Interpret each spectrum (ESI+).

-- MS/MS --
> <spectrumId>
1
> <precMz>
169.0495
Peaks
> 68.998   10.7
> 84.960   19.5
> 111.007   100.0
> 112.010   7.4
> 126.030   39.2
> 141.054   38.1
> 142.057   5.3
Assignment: Tentatively 2,6-Dimethoxyquinone, COC1=CC(=O)C=C(OC)C1=O (C8H8O4, [M+H]+). Likely class: Organooxygen compounds. Confidence 0.60. It comes off at 103 s.
Annotated peaks: m/z 68.998 C3HO2+; m/z 111.007 C5H3O3+ loss of C3H6O; m/z 141.054 C7H9O3+ loss of CO
Chance of each structure for C8H8O4 [M+H]+: 2,6-Dimethoxyquinone, COC1=CC(=O)C=C(OC)C1=O: 60%; 2,5-Dimethoxy-1,4-benzoquinone, COC1=CC(=O)C(OC)=CC1=O: 14%; 4,5-dimethoxycyclohexa-3,5-diene-1,2-dione, COC1=CC(=O)C(=O)C=C1OC: 5%; 3,5-dimethoxycyclohexa-3,5-diene-1,2-dione, COC1=CC(=O)C(=O)C(OC)=C1: 4%; not listed: 17%

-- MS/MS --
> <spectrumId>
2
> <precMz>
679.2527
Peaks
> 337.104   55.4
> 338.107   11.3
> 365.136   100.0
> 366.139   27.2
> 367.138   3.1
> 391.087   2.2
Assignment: Candidate ion formulas, none certain: C33H43O15+, score 0.08. It comes off at 105 s.

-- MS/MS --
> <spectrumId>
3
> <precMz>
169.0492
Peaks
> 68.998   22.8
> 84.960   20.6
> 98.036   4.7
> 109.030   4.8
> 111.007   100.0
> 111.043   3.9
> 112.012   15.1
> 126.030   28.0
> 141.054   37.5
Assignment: Tentatively 2,6-Dimethoxyquinone, COC1=CC(=O)C=C(OC)C1=O (C8H8O4, [M+H]+). Likely class: Organooxygen compounds. Confidence 0.60. It comes off at 112 s.
Annotated peaks: m/z 68.998 C3HO2+; m/z 109.030 C6H5O2+ loss of C2H4O2; m/z 111.007 C5H3O3+ loss of C3H6O; m/z 141.054 C7H9O3+ loss of CO
Chance of each structure for C8H8O4 [M+H]+: 2,6-Dimethoxyquinone, COC1=CC(=O)C=C(OC)C1=O: 60%; 2,5-Dimethoxy-1,4-benzoquinone, COC1=CC(=O)C(OC)=CC1=O: 14%; 4,5-dimethoxycyclohexa-3,5-diene-1,2-dione, COC1=CC(=O)C(=O)C=C1OC: 5%; 3,5-dimethoxycyclohexa-3,5-diene-1,2-dione, COC1=CC(=O)C(=O)C(OC)=C1: 4%; not listed: 17%

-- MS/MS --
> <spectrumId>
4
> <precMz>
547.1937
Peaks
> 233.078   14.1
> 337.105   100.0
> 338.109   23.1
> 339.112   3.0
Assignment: Candidate ion formulas, none certain: C26H31N2O11+, score 0.10. It comes off at 120 s.

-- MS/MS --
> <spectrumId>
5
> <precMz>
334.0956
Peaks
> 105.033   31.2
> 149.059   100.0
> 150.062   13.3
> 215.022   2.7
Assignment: Candidate ion formulas, none certain: C15H17N3O4P+, score 0.11. It comes off at 127 s.

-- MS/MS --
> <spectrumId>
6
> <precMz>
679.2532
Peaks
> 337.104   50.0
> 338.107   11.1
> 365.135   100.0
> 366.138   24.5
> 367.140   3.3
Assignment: Candidate ion formulas, none certain: C40H39O10+, score 0.16. It comes off at 135 s.

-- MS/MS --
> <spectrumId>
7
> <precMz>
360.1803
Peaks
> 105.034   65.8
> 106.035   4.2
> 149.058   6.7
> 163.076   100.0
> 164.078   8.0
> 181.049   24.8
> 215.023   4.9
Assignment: Tentatively Di(propylene glycol) dibenzoate, CC(COCC(C)OC(=O)c1ccccc1)OC(=O)c1ccccc1 (C20H22O5, [M+NH4]+). Likely class: Benzene and substituted derivatives. Confidence 0.62. It comes off at 136 s.
Annotated peaks: m/z 105.034 C7H5O+; m/z 149.058 C9H9O2+; m/z 163.076 C10H11O2+; m/z 181.049 C9H9O4+
Chance of each structure for C20H22O5 [M+NH4]+: Di(propylene glycol) dibenzoate, CC(COCC(C)OC(=O)c1ccccc1)OC(=O)c1ccccc1: 62%; 2-(2-benzoyloxypropoxy)propyl benzoate, CC(COC(=O)c1ccccc1)OCC(C)OC(=O)c1ccccc1: 14%; 2-(1-benzoyloxypropan-2-yloxy)propyl benzoate, CC(COC(=O)c1ccccc1)OC(C)COC(=O)c1ccccc1: 6%; 3-(3-benzoyloxypropoxy)propyl benzoate, O=C(OCCCOCCCOC(=O)c1ccccc1)c1ccccc1: 4%; not listed: 14%

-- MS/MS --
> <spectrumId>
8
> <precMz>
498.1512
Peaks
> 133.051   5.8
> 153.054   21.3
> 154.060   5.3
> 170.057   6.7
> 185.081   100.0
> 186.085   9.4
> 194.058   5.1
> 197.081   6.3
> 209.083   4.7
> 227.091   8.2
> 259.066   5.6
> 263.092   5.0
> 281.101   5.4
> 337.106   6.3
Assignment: Tentative composition C19H29N3NaO9S+. This ion alone may not settle the call. Confidence 0.88. It comes off at 151 s.
Annotated peaks: m/z 133.051 C5H9O4+; m/z 259.066 C11H15O5S+

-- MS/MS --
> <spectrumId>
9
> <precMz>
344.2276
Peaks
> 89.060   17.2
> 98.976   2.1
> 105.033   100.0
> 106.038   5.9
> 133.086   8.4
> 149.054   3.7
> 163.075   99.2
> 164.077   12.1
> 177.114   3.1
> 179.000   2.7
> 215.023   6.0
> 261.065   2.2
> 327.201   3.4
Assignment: Likely heptaethylene glycol, OCCOCCOCCOCCOCCOCCOCCO (C14H30O8, [M+NH4]+). Likely class: Organooxygen compounds. Confidence 0.87. It comes off at 157 s.
Annotated peaks: m/z 89.060 C4H9O2+; m/z 105.033 C7H5O+; m/z 133.086 C6H13O3+; m/z 163.075 C10H11O2+
Chance of each structure for C14H30O8 [M+NH4]+: heptaethylene glycol, OCCOCCOCCOCCOCCOCCOCCO: 87%; not listed: 13%

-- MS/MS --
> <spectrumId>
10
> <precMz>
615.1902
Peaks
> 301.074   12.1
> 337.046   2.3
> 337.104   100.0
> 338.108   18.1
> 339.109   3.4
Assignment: Unassigned. It comes off at 159 s.

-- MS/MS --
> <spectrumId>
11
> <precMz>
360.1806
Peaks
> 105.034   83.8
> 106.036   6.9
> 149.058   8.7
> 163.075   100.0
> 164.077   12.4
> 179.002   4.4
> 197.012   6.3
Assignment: Tentatively Di(propylene glycol) dibenzoate, CC(COCC(C)OC(=O)c1ccccc1)OC(=O)c1ccccc1 (C20H22O5, [M+NH4]+). Likely class: Benzene and substituted derivatives. Confidence 0.63. It comes off at 165 s.
Annotated peaks: m/z 105.034 C7H5O+; m/z 163.075 C10H11O2+
Chance of each structure for C20H22O5 [M+NH4]+: Di(propylene glycol) dibenzoate, CC(COCC(C)OC(=O)c1ccccc1)OC(=O)c1ccccc1: 63%; 2-(2-benzoyloxypropoxy)propyl benzoate, CC(COC(=O)c1ccccc1)OCC(C)OC(=O)c1ccccc1: 14%; 2-(1-benzoyloxypropan-2-yloxy)propyl benzoate, CC(COC(=O)c1ccccc1)OC(C)COC(=O)c1ccccc1: 6%; 3-(3-benzoyloxypropoxy)propyl benzoate, O=C(OCCCOCCCOC(=O)c1ccccc1)c1ccccc1: 4%; not listed: 13%

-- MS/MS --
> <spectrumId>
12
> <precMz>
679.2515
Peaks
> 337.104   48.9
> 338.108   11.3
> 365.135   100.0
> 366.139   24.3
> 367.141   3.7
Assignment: Candidate ion formulas, none certain: C29H43O18+, score 0.08. It comes off at 166 s.

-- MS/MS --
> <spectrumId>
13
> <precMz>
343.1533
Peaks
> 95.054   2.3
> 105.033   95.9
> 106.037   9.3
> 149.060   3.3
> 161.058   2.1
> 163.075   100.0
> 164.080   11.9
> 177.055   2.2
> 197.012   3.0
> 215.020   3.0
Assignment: Tentatively Di(propylene glycol) dibenzoate, CC(COCC(C)OC(=O)c1ccccc1)OC(=O)c1ccccc1 (C20H22O5, [M+H]+). Likely class: Benzene and substituted derivatives. Confidence 0.61. It comes off at 176 s.
Annotated peaks: m/z 105.033 C7H5O+; m/z 163.075 C10H11O2+
Chance of each structure for C20H22O5 [M+H]+: Di(propylene glycol) dibenzoate, CC(COCC(C)OC(=O)c1ccccc1)OC(=O)c1ccccc1: 61%; 2-(2-benzoyloxypropoxy)propyl benzoate, CC(COC(=O)c1ccccc1)OCC(C)OC(=O)c1ccccc1: 11%; 3-(3-benzoyloxypropoxy)propyl benzoate, O=C(OCCCOCCCOC(=O)c1ccccc1)c1ccccc1: 10%; 2-(1-benzoyloxypropan-2-yloxy)propyl benzoate, CC(COC(=O)c1ccccc1)OC(C)COC(=O)c1ccccc1: 9%; not listed: 9%

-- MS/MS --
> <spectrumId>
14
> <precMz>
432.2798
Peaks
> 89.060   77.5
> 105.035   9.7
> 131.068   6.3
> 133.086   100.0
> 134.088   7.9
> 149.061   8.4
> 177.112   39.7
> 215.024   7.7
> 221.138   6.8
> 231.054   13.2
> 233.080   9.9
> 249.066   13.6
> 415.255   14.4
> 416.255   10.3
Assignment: Likely Nonaethylene glycol, OCCOCCOCCOCCOCCOCCOCCOCCOCCO (C18H38O10, [M+NH4]+). Likely class: Organooxygen compounds. Confidence 0.84. It comes off at 177 s.
Annotated peaks: m/z 89.060 C4H9O2+; m/z 105.035 C7H5O+; m/z 133.086 C6H13O3+; m/z 149.061 C9H9O2+; m/z 177.112 C8H17O4+; m/z 221.138 C10H21O5+; m/z 415.255 C18H39O10+ loss of NH3
Chance of each structure for C18H38O10 [M+NH4]+: Nonaethylene glycol, OCCOCCOCCOCCOCCOCCOCCOCCOCCO: 84%; not listed: 16%

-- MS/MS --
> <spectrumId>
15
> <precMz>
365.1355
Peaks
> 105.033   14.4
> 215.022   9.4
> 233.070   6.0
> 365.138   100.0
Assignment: Tentative composition C20H22NaO5+. A better scan would help confirm this. It comes off at 185 s.

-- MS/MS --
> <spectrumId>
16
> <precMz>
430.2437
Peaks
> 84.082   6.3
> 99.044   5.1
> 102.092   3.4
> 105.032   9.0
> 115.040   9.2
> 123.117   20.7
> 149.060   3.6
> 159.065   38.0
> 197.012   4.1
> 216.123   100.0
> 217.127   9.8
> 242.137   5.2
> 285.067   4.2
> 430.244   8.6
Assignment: Likely COC(=O)CCC(=O)OCCN1C(C)(C)CC(OC(=O)CCC(=O)OC)CC1(C)C (C21H35NO8, [M+H]+). Likely class: Carboxylic acids and derivatives. Confidence 0.77. It comes off at 206 s.
Annotated peaks: m/z 84.082 C5H10N+ tetrahydropyridinium (piperidine type); m/z 99.044 C5H7O2+; m/z 115.040 C5H7O3+; m/z 123.117 C9H15+; m/z 159.065 C7H11O4+; m/z 216.123 C10H18NO4+; m/z 242.137 C12H20NO4+; m/z 430.244 C21H36NO8+ precursor
Chance of each structure for C21H35NO8 [M+H]+: COC(=O)CCC(=O)OCCN1C(C)(C)CC(OC(=O)CCC(=O)OC)CC1(C)C: 77%; not listed: 23%

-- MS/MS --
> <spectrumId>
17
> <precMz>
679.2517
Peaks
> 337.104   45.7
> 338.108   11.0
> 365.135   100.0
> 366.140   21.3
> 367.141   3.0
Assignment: Tentative composition C38H40NaO10+. This ion alone may not settle the call. Confidence 0.89. It comes off at 209 s.

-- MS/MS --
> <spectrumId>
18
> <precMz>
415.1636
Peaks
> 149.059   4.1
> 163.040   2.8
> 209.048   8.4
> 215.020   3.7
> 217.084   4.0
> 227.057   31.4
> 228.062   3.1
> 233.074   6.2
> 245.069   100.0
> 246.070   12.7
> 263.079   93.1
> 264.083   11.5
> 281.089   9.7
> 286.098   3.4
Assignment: Tentative composition C19H27O10+. Possibly formed in the source. Confidence 0.62. It comes off at 213 s.
Annotated peaks: m/z 149.059 C9H9O2+; m/z 217.084 C13H13O3+; m/z 227.057 C10H11O6+; m/z 263.079 C10H15O8+; m/z 281.089 C10H17O9+

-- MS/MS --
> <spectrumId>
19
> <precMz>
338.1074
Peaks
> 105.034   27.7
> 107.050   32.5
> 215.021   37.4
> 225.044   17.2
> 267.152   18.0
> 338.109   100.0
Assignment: Tentative composition C18H18NaO5+. The selected precursor is its M+1 isotope peak. It comes off at 216 s.

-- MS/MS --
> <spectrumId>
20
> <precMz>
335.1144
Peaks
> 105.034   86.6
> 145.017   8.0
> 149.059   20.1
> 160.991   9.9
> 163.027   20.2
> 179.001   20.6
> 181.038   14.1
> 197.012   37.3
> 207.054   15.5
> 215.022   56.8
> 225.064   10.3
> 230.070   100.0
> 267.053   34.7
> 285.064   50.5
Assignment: Likely metal adduct ion. Confidence 0.66. It comes off at 223 s.

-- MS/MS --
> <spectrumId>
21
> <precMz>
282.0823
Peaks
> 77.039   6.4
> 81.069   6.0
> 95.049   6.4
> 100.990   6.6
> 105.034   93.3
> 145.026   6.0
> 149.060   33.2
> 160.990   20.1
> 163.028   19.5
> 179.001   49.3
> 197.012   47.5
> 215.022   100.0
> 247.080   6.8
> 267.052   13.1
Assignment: Likely metal adduct ion. Confidence 0.51. It comes off at 226 s.

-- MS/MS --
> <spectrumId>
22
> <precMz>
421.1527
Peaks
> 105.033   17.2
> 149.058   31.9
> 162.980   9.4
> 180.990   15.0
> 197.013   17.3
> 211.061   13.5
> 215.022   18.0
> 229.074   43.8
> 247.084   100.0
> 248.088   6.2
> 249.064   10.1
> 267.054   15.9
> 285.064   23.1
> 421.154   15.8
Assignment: Candidate ion formulas, none certain: C22H21N4O5+, score 0.13. It comes off at 228 s.

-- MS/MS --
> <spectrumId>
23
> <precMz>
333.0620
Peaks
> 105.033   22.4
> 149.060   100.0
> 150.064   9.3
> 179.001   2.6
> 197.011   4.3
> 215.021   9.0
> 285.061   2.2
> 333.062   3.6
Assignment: Likely Sulfadimethoxine, COc1cc(NS(=O)(=O)c2ccc(N)cc2)nc(OC)n1 (C12H14N4O4S, [M+Na]+). Likely class: Benzene and substituted derivatives. This ion alone may not settle the call. Confidence 0.74. It comes off at 232 s.
Annotated peaks: m/z 105.033 C7H5O+; m/z 149.060 C9H9O2+; m/z 333.062 C12H14N4NaO4S+ precursor

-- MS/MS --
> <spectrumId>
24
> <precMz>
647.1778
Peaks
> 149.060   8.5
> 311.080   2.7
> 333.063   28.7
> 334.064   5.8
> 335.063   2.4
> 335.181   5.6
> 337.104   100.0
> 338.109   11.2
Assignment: Candidate ion formulas, none certain: C34H31O13+, score 0.15; C27H35O18+, score 0.11. It comes off at 233 s.

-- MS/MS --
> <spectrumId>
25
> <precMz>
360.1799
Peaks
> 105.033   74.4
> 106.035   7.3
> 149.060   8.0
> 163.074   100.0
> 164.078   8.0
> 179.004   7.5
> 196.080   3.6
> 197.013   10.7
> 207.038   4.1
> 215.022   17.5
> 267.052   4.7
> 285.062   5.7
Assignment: Tentatively Di(propylene glycol) dibenzoate, CC(COCC(C)OC(=O)c1ccccc1)OC(=O)c1ccccc1 (C20H22O5, [M+NH4]+). Likely class: Benzene and substituted derivatives. Confidence 0.61. It comes off at 236 s.
Annotated peaks: m/z 105.033 C7H5O+; m/z 149.060 C9H9O2+; m/z 163.074 C10H11O2+
Chance of each structure for C20H22O5 [M+NH4]+: Di(propylene glycol) dibenzoate, CC(COCC(C)OC(=O)c1ccccc1)OC(=O)c1ccccc1: 61%; 2-(2-benzoyloxypropoxy)propyl benzoate, CC(COC(=O)c1ccccc1)OCC(C)OC(=O)c1ccccc1: 14%; 2-(1-benzoyloxypropan-2-yloxy)propyl benzoate, CC(COC(=O)c1ccccc1)OC(C)COC(=O)c1ccccc1: 6%; 3-(3-benzoyloxypropoxy)propyl benzoate, O=C(OCCCOCCCOC(=O)c1ccccc1)c1ccccc1: 4%; not listed: 15%

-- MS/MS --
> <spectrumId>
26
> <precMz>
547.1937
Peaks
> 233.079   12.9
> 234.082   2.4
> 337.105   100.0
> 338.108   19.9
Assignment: Candidate ion formulas, none certain: C26H31N2O11+, score 0.10. It comes off at 258 s.

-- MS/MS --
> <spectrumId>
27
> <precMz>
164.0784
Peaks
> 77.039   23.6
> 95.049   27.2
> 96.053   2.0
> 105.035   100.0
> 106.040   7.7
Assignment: The ion is C10H11O2+. The selected precursor is its M+1 isotope peak. Confidence 0.97. It comes off at 265 s.

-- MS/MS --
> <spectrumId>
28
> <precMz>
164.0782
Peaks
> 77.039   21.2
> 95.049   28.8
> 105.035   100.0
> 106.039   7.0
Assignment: The ion is C10H11O2+. The selected precursor is its M+1 isotope peak. Confidence 0.94. It comes off at 266 s.

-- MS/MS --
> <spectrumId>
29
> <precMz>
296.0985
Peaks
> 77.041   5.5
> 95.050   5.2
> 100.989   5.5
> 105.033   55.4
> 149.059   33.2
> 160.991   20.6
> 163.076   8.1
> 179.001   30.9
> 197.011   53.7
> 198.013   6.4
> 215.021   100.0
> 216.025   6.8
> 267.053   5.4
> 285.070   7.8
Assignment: Candidate ion formulas, none certain: C11H22NO4S2+, score 0.20. It comes off at 267 s.

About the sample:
Sample origin: Homo sapiens
MS platform: maXis
Preparation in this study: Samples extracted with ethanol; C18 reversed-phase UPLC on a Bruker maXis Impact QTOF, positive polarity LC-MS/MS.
Material: oral cavity swab
Method: C18 RP-UPLC maXis Impact positive mode
Clinical group: healthy late preterm infant
